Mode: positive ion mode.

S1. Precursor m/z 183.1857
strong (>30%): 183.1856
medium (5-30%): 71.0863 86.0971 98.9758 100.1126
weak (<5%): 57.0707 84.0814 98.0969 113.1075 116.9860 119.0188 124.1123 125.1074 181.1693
Ion C11H23N2+, likely [M+H]+ of C11H22N2; structure open. RT 5.5 min. Energy setting: 30.
Assigned peaks: m/z 183.1856 C11H23N2+ precursor; m/z 125.1074 C7H13N2+ (loss of C4H10); m/z 124.1123 C8H14N+ (loss of C3H9N); m/z 113.1075 C6H13N2+ (loss of C5H10); m/z 100.1126 C6H14N+ (loss of C5H9N); m/z 98.0969 C6H12N+ (loss of C5H11N); m/z 86.0971 C5H12N+ (loss of C6H11N); m/z 84.0814 C5H10N+ (loss of C6H13N); m/z 71.0863 C5H11+; m/z 57.0707 C4H9+

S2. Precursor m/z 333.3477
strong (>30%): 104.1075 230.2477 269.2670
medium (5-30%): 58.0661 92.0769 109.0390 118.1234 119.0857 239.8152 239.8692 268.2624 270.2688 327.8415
By mass alone: 119.0857 C9H11+, 118.1234 C6H16NO+, 104.1075 C5H14NO+. Possible markers: 104.1075 (choline). No formula scored well. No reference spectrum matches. RT 5.3 min. Energy setting: 30.

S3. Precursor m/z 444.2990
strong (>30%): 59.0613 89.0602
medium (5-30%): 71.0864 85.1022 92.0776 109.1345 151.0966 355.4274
Ion formula probably C20H46NO7S+. This scan alone may not settle the call. Much of the strong signal is not assigned to this ion. RT 5.4 min. Energy setting: 30.

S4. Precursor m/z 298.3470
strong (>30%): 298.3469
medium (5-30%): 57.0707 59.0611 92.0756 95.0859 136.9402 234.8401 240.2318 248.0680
Ion formula probably C20H44N+. This scan alone may not settle the call. RT 5.5 min. Energy setting: 30.

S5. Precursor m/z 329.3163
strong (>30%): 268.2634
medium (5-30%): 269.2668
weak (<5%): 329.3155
Composition C19H41N2O2+; not identified further. RT 5.4 min. Energy setting: 30.

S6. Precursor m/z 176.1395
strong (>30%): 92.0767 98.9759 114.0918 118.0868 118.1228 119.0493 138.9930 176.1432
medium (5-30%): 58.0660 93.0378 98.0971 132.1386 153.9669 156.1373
By mass alone: 132.1386 C7H18NO+, 118.1228 C6H16NO+, 118.0868 C5H12NO2+, 114.0918 C6H12NO+, 98.0971 C6H12N+. No formula scored well. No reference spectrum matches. RT 5.3 min. Energy setting: 30.

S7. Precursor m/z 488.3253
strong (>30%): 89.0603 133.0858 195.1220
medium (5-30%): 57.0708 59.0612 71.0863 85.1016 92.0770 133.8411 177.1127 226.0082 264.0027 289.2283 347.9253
By mass alone: 89.0603 C4H9O2+, 85.1016 C6H13+. Possible markers: 89.0603 (polyethylene glycol unit). No formula scored well. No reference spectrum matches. RT 5.4 min. Energy setting: 30.

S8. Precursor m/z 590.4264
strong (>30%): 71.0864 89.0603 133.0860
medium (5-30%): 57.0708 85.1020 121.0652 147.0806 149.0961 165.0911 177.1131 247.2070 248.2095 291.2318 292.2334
Tentatively CCCCCCCCCc1ccc(OCCOCCOCCOCCOCCOCCOCCOCCO)cc1 or a related isomer (C31H56O9, [M+NH4]+). Class: Phenol ethers. RT 5.5 min. Energy setting: 30.
Assigned peaks: m/z 247.2070 C17H27O+; m/z 165.0911 C10H13O2+; m/z 149.0961 C10H13O+; m/z 147.0806 C10H11O+; m/z 121.0652 C8H9O+; m/z 85.1020 C6H13+; m/z 71.0864 C5H11+; m/z 57.0708 C4H9+
Possible structures for C31H56O9 [M+NH4]+ (probability): CCCCCCCCCc1ccc(OCCOCCOCCOCCOCCOCCOCCOCCO)cc1 0.42; CCCCCCC(C)(C)c1ccc(OCCOCCOCCOCCOCCOCCOCCOCCO)cc1 0.07; CCC(C)CCC(CC)c1ccc(OCCOCCOCCOCCOCCOCCOCCOCCO)cc1 0.03; something else 0.48

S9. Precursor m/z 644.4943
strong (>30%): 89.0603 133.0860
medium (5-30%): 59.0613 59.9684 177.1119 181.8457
Ion C32H70NO11+, likely [M+NH4]+ of C32H66O11; structure open. Class: Organooxygen compounds. RT 5.6 min. Energy setting: 30.
Assigned peaks: m/z 177.1119 C8H17O4+; m/z 133.0860 C6H13O3+; m/z 89.0603 C4H9O2+
Possible structures for C32H66O11 [M+NH4]+ (probability): CCCCCCCCCCCCOCCOCCOCCOCCOCCOCCOCCOCCOCCOCCO 0.37; CC(C)CC(C)CC(CC(C)C)OCCOCCOCCOCCOCCOCCOCCOCCOCCOCCO 0.06; CCCCCCCCCCC(C)OCCOCCOCCOCCOCCOCCOCCOCCOCCOCCO (in silico) 0.04; something else 0.53

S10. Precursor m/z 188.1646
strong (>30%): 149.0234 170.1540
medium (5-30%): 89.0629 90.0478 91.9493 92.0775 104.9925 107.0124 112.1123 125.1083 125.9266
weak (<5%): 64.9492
Composition C10H22NO2+; not identified further. Another ion of the same compound would help confirm this. Much of the strong signal is not assigned to this ion. RT 5.4 min. Energy setting: 30.

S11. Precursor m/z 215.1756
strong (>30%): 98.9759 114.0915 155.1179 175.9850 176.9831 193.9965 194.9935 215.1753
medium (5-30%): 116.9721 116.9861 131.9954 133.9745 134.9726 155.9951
Ion formula probably C11H23N2O2+. This spectrum alone may not be enough to confirm it. Much of the strong signal is not assigned to this ion. RT 5.3 min. Energy setting: 30.

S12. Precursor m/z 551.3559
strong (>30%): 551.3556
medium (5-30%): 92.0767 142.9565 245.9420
Composition C29H52NaO8+; not identified further. Another ion of the same compound would help confirm this. RT 5.4 min. Energy setting: 30.

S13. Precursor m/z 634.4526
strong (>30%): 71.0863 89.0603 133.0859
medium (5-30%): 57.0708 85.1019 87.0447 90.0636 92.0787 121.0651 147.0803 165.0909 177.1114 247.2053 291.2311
[M+NH4]+ of C33H60O10; best candidate, uncertain: Nonoxynol-9, CCCCCCCCCc1ccc(OCCOCCOCCOCCOCCOCCOCCOCCOCCO)cc1. RT 5.4 min. Energy setting: 30.
Assigned peaks: m/z 165.0909 C10H13O2+; m/z 147.0803 C10H11O+; m/z 133.0859 C6H13O3+; m/z 121.0651 C8H9O+; m/z 89.0603 C4H9O2+; m/z 87.0447 C4H7O2+; m/z 85.1019 C6H13+; m/z 71.0863 C5H11+; m/z 57.0708 C4H9+
Possible structures for C33H60O10 [M+NH4]+ (probability): Nonoxynol-9, CCCCCCCCCc1ccc(OCCOCCOCCOCCOCCOCCOCCOCCOCCO)cc1 0.53; CCCCCCC(C)(C)c1ccc(OCCOCCOCCOCCOCCOCCOCCOCCOCCO)cc1 0.08; CCC(C)CC(C)(CC)c1ccc(OCCOCCOCCOCCOCCOCCOCCOCCOCCO)cc1 0.06; CCC(C)CCC(CC)c1ccc(OCCOCCOCCOCCOCCOCCOCCOCCOCCO)cc1 0.06; something else 0.27

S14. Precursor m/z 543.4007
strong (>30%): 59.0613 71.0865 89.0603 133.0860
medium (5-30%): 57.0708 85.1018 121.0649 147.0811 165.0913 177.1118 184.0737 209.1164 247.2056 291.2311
Ion formula probably C29H55N2O7+. Another ion of the same compound would help confirm this. RT 5.4 min. Energy setting: 30.
Assigned peaks: m/z 247.2056 C17H27O+; m/z 184.0737 C9H12O4+•; m/z 165.0913 C10H13O2+; m/z 147.0811 C10H11O+; m/z 121.0649 C8H9O+; m/z 85.1018 C6H13+; m/z 71.0865 C5H11+; m/z 59.0613 C2H7N2+; m/z 57.0708 C4H9+

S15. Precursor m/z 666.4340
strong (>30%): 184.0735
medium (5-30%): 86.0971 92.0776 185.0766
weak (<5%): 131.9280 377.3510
A weak lead: PC 25:1;O2, C33H64NO10P, [M+H]+. RT 5.6 min. Energy setting: 30.
Assigned peaks: m/z 184.0735 C5H15NO4P+; m/z 86.0971 C5H12N+

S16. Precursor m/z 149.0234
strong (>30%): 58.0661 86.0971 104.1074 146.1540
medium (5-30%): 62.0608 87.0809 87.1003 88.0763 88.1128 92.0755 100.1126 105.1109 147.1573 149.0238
No formula scored well. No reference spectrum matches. RT 5.6 min. Energy setting: 30.

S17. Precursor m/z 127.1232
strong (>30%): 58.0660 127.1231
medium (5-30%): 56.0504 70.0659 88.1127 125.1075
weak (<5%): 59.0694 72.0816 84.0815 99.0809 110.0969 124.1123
Ion C7H15N2+, likely [M+H]+ of C7H14N2; structure open. RT 5.7 min. Energy setting: 30.
Assigned peaks: m/z 127.1231 C7H15N2+ precursor; m/z 110.0969 C7H12N+ (loss of NH3); m/z 88.1127 C5H14N+ (loss of C2HN); m/z 72.0816 C4H10N+ (loss of C3H5N); m/z 70.0659 C4H8N+ (loss of C3H7N); m/z 58.0660 C3H8N+ (loss of C4H7N); m/z 56.0504 C3H6N+ (loss of C4H9N)

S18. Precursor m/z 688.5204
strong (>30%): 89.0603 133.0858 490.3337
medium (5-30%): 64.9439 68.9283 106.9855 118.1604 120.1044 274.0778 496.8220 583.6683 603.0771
Ion formula probably C34H74NO12+. RT 5.6 min. Energy setting: 30.
Assigned peaks: m/z 274.0778 C7H16NO10+; m/z 133.0858 C6H13O3+; m/z 89.0603 C4H9O2+

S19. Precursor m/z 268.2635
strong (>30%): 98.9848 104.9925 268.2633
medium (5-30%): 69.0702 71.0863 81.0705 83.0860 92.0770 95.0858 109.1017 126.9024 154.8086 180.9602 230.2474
Ion formula probably C17H34NO+. May be an in-source fragment. Much of the strong signal is not assigned to this ion. RT 5.3 min. Energy setting: 30.

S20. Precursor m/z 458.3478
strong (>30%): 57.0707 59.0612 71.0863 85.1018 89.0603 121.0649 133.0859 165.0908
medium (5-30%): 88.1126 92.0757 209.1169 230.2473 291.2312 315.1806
Tentatively CCCCCCCCCc1ccc(OCCOCCOCCOCCOCCO)cc1 or a related isomer (C25H44O6, [M+NH4]+). RT 5.6 min. Energy setting: 30.
Assigned peaks: m/z 315.1806 C16H27O6+; m/z 165.0908 C10H13O2+; m/z 121.0649 C8H9O+; m/z 85.1018 C6H13+; m/z 71.0863 C5H11+; m/z 57.0707 C4H9+
Possible structures for C25H44O6 [M+NH4]+ (probability): CCCCCCCCCc1ccc(OCCOCCOCCOCCOCCO)cc1 0.17; CCCCCCC(C)(C)c1ccc(OCCOCCOCCOCCOCCO)cc1 0.13; something else 0.70

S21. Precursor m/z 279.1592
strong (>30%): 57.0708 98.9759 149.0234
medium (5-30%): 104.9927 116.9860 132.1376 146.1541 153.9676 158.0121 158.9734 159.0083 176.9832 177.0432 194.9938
Composition C16H23O4+; not identified further. This scan alone may not settle the call. Much of the strong signal is not assigned to this ion. RT 5.5 min. Energy setting: 30.

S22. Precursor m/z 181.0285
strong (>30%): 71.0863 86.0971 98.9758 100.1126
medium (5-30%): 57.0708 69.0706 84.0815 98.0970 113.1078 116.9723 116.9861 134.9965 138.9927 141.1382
No formula scored well. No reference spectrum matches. RT 5.3 min. Energy setting: 30.

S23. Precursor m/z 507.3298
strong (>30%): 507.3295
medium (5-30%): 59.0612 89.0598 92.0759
Composition C27H48NaO7+; not identified further. Another ion of the same compound would help confirm this. RT 5.6 min. Energy setting: 30.

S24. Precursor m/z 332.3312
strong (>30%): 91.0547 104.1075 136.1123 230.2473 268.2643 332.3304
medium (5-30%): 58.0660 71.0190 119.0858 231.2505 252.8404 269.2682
By mass alone: 136.1123 C9H14N+, 119.0858 C9H11+, 104.1075 C5H14NO+, 91.0547 C7H7+. Possible markers: 104.1075 (choline), 91.0547 (benzyl or tropylium). No formula scored well. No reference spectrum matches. RT 5.5 min. Energy setting: 30.

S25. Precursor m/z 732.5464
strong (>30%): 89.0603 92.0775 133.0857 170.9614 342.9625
Tentatively CCCCCCCCCCCCOCCOCCOCCOCCOCCOCCOCCOCCOCCOCCOCCOCCO or a related isomer (C36H74O13, [M+NH4]+). RT 5.6 min. Energy setting: 30.
Assigned peaks: m/z 133.0857 C6H13O3+; m/z 89.0603 C4H9O2+
Possible structures for C36H74O13 [M+NH4]+ (probability): CCCCCCCCCCCCOCCOCCOCCOCCOCCOCCOCCOCCOCCOCCOCCOCCO 0.37; something else 0.63

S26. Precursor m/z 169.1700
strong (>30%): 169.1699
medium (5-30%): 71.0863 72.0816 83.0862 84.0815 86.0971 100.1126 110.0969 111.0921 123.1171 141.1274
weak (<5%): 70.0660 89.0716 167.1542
Ion formula probably C10H21N2+. RT 5.3 min. Energy setting: 30.
Assigned peaks: m/z 169.1699 C10H21N2+ precursor; m/z 123.1171 C9H15+ (loss of CH6N2); m/z 111.0921 C6H11N2+ (loss of C4H10); m/z 110.0969 C7H12N+ (loss of C3H9N); m/z 100.1126 C6H14N+ (loss of C4H7N); m/z 86.0971 C5H12N+ (loss of C5H9N); m/z 84.0815 C5H10N+ (loss of C5H11N); m/z 83.0862 C6H11+ (loss of C4H10N2); m/z 72.0816 C4H10N+ (loss of C6H11N); m/z 71.0863 C5H11+ (loss of C5H10N2); m/z 70.0660 C4H8N+ (loss of C6H13N)

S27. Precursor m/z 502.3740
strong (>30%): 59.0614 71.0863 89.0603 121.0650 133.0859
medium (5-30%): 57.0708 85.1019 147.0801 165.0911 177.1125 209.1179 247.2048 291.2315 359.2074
Tentatively CCCCCCCCCc1ccc(OCCOCCOCCOCCOCCOCCO)cc1 or a related isomer (C27H48O7, [M+NH4]+). Class: Benzene and substituted derivatives. RT 5.5 min. Energy setting: 30.
Assigned peaks: m/z 359.2074 C18H31O7+; m/z 209.1179 C12H17O3+; m/z 165.0911 C10H13O2+; m/z 147.0801 C10H11O+; m/z 121.0650 C8H9O+; m/z 85.1019 C6H13+; m/z 71.0863 C5H11+; m/z 57.0708 C4H9+
Possible structures for C27H48O7 [M+NH4]+ (probability): CCCCCCC(C)(C)c1ccc(OCCOCCOCCOCCOCCOCCO)cc1 0.21; CCCCCCCCCc1ccc(OCCOCCOCCOCCOCCOCCO)cc1 0.14; something else 0.65

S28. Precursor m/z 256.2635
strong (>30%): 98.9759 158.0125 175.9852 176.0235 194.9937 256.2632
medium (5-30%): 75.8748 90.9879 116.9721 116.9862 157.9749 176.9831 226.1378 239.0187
Ion formula probably C16H34NO+. Another ion of the same compound would help confirm this. Much of the strong signal is not assigned to this ion. RT 5.6 min. Energy setting: 30.

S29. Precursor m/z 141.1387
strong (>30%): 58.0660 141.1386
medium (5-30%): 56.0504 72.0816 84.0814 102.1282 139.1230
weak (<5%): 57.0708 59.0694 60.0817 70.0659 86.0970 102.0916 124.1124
Ion C8H17N2+, likely [M+H]+ of C8H16N2; structure open. RT 5.5 min. Energy setting: 30.
Assigned peaks: m/z 141.1386 C8H17N2+ precursor; m/z 102.1282 C6H16N+ (loss of C2HN); m/z 86.0970 C5H12N+ (loss of C3H5N); m/z 84.0814 C5H10N+ (loss of C3H7N); m/z 72.0816 C4H10N+ (loss of C4H7N); m/z 70.0659 C4H8N+ (loss of C4H9N); m/z 60.0817 C3H10N+ (loss of C5H7N); m/z 58.0660 C3H8N+ (loss of C5H9N); m/z 57.0708 C4H9+ (loss of C4H8N2); m/z 56.0504 C3H6N+ (loss of C5H11N)

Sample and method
Organism or sample type: Homo sapiens
Acquired on: Thermo Q Exactive Orbitrap
Sample: strain: mobilized peripheral blood CD34+ cells; material: cultured cells; group: mPB-CD34+; chromatography: Reversed phase; ACQUITY UPLC HSS T3 (150 x 2.1mm,1.8um)
Dataset: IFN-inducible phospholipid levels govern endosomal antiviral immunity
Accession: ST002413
